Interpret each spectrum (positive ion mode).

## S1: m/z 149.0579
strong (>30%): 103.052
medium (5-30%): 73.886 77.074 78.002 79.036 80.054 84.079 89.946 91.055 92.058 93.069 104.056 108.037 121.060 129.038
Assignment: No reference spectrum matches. No formula scored well. Neutral losses: CH2O2 to 103.052. Fragments with one fitting formula: 84.079 C5H10N+. It comes off at 31 s.

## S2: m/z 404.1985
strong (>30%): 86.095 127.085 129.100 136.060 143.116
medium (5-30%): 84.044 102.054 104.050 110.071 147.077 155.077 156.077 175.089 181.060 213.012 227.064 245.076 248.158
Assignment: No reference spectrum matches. No formula scored well. Fragments with one fitting formula: 102.054 C4H8NO2+, 86.095 C5H12N+, 84.044 C4H6NO+. Often a marker: 86.095 (leucine or isoleucine immonium), 84.044 (glutamate or glutamine fragment); isomers are possible. It comes off at 159 s.

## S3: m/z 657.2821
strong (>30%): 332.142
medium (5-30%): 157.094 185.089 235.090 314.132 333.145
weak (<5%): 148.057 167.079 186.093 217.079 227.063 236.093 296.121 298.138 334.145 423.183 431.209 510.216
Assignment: Ion C29H42N6NaO10+, likely [M+Na]+ of C29H42N6O10; structure open. This ion alone may not settle the call. It comes off at 165 s.

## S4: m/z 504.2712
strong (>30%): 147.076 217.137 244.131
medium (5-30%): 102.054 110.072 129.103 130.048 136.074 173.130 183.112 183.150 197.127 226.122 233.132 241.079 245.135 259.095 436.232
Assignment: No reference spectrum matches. No formula scored well. Fragments with one fitting formula: 129.103 C6H13N2O+, 102.054 C4H8NO2+. It comes off at 178 s.

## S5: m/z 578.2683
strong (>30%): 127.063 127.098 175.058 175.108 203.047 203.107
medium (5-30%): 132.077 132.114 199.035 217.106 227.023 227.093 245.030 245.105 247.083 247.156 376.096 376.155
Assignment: Tentative composition C27H37N7NaO6+. This ion alone may not settle the call. It comes off at 183 s.

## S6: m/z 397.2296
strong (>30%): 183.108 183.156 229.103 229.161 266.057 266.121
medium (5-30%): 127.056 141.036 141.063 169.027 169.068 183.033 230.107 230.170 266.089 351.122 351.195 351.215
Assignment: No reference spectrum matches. No formula scored well. It comes off at 187 s.

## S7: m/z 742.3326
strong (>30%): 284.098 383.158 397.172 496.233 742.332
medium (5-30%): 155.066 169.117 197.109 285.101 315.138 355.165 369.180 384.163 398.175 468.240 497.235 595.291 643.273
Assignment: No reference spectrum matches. Ranked ion formulas (unconfirmed): C41H48N3O10+ (score 0.21, explains 92%). It comes off at 196 s.

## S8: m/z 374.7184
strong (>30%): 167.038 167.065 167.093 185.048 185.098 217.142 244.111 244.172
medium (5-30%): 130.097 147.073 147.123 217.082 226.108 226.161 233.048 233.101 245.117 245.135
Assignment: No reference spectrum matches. No formula scored well. Fragments with one fitting formula: 147.123 C5H15N4O+. It comes off at 199 s.

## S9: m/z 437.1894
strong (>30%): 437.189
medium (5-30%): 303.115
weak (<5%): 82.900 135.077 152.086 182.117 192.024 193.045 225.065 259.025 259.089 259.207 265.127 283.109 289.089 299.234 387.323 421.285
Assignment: Ion C24H30NaO6+, likely [M+Na]+ of C24H30O6; structure open. This scan alone may not settle the call. It comes off at 371 s.
Ranked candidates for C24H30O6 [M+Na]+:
- Dimethyldibenzylidene sorbitol, Cc1ccc(C2OC3COC(c4ccc(C)c(C)c4)OC3C(C(O)CO)O2)cc1C (19%)
- CCc1ccc(C2OC3COC(c4ccc(CC)cc4)OC3C(C(O)CO)O2)cc1 (4%)
- Cc1ccc(C2OC3COC(c4ccc(C)cc4C)OC3C(C(O)CO)O2)c(C)c1 (4%)
- Cc1ccc(C2OCC(C3OC(c4ccc(C)c(C)c4)OC3C(O)CO)O2)cc1C (3%)
- none of these (70%)

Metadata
Sample origin: Staphylococcus aureus
Acquired on: impact
Sample metadata: time: 2.0 h; strain: LAC; medium: CA-MHB; method: positive polarity, MS2
Dataset: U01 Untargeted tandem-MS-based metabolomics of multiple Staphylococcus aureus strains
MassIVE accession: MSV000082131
